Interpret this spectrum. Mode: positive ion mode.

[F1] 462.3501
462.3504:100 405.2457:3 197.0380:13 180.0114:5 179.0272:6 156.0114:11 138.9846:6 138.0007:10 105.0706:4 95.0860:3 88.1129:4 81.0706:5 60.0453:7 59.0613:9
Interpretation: Fragments with one fitting formula: 105.0706 C8H9+, 95.0860 C7H11+, 88.1129 C5H14N+, 81.0706 C6H9+, 60.0453 C2H6NO+, 59.0613 C2H7N2+. Retention time: 8.4 min.

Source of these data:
Organism: Homo sapiens
Instrument: Q-Exactive
Preparation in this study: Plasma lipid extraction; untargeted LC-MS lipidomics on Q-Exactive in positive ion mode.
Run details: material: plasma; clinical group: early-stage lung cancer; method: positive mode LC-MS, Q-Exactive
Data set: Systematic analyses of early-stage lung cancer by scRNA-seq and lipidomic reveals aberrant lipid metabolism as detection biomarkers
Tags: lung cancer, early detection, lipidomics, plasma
